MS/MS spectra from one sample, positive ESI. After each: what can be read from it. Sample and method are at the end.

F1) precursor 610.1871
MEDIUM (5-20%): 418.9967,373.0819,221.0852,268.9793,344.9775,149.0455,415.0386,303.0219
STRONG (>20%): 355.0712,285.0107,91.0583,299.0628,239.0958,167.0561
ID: Reads as siloxane background ion. (p = 0.95). Retention time: 9.0 min.

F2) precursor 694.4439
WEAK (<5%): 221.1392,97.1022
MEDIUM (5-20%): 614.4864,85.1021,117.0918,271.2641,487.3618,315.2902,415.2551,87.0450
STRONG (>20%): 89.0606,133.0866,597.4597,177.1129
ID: [M+NH4]+ of C31H64O13S; a weak lead is CCCCCCCCCCCCCOCCOCCOCCOCCOCCOCCOCCOCCOCCOS(=O)(=O)O or something close to it. (p = 0.51). Retention time: 9.0 min.
Ranked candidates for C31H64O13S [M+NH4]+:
  CCCCCCCCCCCCCOCCOCCOCCOCCOCCOCCOCCOCCOCCOS(=O)(=O)O (0.35)
  something else (0.65)
Assigned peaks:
  85.1021 C6H13+
  87.0450 C4H7O2+
  89.0606 C4H9O2+
  117.0918 C6H13O2+
  133.0866 C6H13O3+
  177.1129 C8H17O4+
  221.1392 C10H21O5+
  271.2641 C17H35O2+
  315.2902 C19H39O3+
  415.2551 C18H39O10+
  597.4597 C31H65O10+

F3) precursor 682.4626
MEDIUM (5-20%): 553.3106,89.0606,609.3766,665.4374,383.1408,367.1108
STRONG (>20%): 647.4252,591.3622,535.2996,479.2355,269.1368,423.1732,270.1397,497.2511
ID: Mass differences fit NH3 to 665.4374, H2O + NH3 to 647.4252. Fragments with one fitting formula: 89.0606 C4H9O2+. Retention time: 9.1 min.

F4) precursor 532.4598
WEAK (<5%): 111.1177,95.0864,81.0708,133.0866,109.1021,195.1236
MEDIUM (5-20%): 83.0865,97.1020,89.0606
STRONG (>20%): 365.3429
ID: Formula candidates: C30H62NO6+ (score 0.37, explains 73%). Fragments with one fitting formula: 97.1020 C7H13+, 89.0606 C4H9O2+, 83.0865 C6H11+. Retention time: 8.9 min.

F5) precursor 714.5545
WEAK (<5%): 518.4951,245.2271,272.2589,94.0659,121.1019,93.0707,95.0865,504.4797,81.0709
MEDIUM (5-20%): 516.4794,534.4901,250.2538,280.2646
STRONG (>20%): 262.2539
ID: A weak lead: HexCer 34:2;O3, C40H75NO9, [M+H]+. (p = 0.63). Retention time: 9.1 min.
Assigned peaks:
  94.0659 C6H8N+
  245.2271 C18H29+
  250.2538 C17H32N+
  262.2539 C18H32N+
  272.2589 C16H34NO2+
  280.2646 C18H34NO+
  516.4794 C34H62NO2+
  518.4951 C34H64NO2+
  534.4901 C34H64NO3+

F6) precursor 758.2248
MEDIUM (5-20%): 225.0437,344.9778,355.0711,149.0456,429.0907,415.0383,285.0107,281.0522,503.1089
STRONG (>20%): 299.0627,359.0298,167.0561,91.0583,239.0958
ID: Reads as siloxane background ion. (p = 0.95). Retention time: 9.0 min.

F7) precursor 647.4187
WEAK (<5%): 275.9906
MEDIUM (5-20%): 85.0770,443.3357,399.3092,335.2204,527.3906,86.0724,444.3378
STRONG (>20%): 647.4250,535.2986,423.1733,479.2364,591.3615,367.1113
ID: Fragments with one fitting formula: 85.0770 C4H9N2+. Retention time: 9.0 min.

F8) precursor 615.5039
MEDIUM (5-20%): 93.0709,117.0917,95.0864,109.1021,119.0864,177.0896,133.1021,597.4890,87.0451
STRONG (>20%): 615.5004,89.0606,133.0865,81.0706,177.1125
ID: Fragments with one fitting formula: 133.1021 C10H13+, 133.0865 C6H13O3+, 119.0864 C9H11+, 117.0917 C6H13O2+, 109.1021 C8H13+, 95.0864 C7H11+, 93.0709 C7H9+, 89.0606 C4H9O2+, 87.0451 C4H7O2+, 81.0706 C6H9+. Possible markers: 133.0865 (polyethylene glycol unit), 89.0606 (polyethylene glycol unit). Retention time: 9.0 min.

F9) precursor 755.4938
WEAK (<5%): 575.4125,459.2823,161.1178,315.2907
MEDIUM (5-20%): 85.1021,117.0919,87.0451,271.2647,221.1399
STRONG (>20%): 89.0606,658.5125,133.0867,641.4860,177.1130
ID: Fragments with one fitting formula: 133.0867 C6H13O3+, 117.0919 C6H13O2+, 89.0606 C4H9O2+, 87.0451 C4H7O2+, 85.1021 C6H13+. Possible markers: 133.0867 (polyethylene glycol unit), 89.0606 (polyethylene glycol unit). Retention time: 9.1 min.

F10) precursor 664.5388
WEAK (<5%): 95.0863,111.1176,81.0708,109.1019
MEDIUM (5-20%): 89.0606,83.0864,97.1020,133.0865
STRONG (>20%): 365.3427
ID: Formula candidates: C36H74NO9+ (score 0.87, explains 95%). The first would be C36H70O9 as [M+NH4]+. If C36H74NO9+: assigned ions: 365.3427 C24H45O2+, 97.1020 C7H13+, 95.0863 C7H11+, 83.0864 C6H11+. Retention time: 8.9 min.

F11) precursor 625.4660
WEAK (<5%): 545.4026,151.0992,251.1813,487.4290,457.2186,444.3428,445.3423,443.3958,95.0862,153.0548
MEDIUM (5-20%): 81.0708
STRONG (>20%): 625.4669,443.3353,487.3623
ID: Fragments with one fitting formula: 95.0862 C7H11+, 81.0708 C6H9+. Retention time: 8.9 min.

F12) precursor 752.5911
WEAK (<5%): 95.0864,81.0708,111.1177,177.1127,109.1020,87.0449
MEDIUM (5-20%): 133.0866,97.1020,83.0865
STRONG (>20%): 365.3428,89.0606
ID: Tentative composition C40H82NO11+. (p = 0.51). Retention time: 8.9 min.
Assigned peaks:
  81.0708 C6H9+
  83.0865 C6H11+
  95.0864 C7H11+
  97.1020 C7H13+
  111.1177 C8H15+
  365.3428 C24H45O2+

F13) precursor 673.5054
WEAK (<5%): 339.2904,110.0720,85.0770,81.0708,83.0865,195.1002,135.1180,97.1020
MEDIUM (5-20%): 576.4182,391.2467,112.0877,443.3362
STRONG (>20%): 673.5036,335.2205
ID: Tentative composition C39H70NaO7+. Retention time: 9.0 min.
Assigned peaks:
  81.0708 C6H9+
  83.0865 C6H11+
  97.1020 C7H13+
  135.1180 C10H15+
  195.1002 C9H16NaO3+
  335.2205 C18H32NaO4+
  339.2904 C21H39O3+
  391.2467 C21H36NaO5+
  443.3362 C23H48NaO6+
  673.5036 C39H70NaO7+ precursor

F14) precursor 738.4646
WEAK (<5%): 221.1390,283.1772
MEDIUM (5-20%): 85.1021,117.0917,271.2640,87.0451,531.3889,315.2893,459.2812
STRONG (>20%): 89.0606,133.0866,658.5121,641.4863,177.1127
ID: Fragments with one fitting formula: 133.0866 C6H13O3+, 117.0917 C6H13O2+, 89.0606 C4H9O2+, 87.0451 C4H7O2+, 85.1021 C6H13+. Possible markers: 133.0866 (polyethylene glycol unit), 89.0606 (polyethylene glycol unit). Retention time: 9.0 min.

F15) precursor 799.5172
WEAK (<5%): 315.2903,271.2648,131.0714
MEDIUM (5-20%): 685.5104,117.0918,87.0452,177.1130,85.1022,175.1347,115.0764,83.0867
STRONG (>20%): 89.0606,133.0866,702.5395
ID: Fragments with one fitting formula: 133.0866 C6H13O3+, 117.0918 C6H13O2+, 115.0764 C6H11O2+, 89.0606 C4H9O2+, 87.0452 C4H7O2+, 85.1022 C6H13+. Possible markers: 133.0866 (polyethylene glycol unit), 89.0606 (polyethylene glycol unit). Retention time: 9.2 min.

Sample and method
Organism: Epicoccum nigrum
Instrument: Q Exactive
Preparation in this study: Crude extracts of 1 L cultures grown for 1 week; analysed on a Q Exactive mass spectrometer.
Setting: dark
Material: crude extract of culture
Strain: cf0051
Time: 1 week
Project: Florida Citrus Strains crude extracts - 02212020
MassIVE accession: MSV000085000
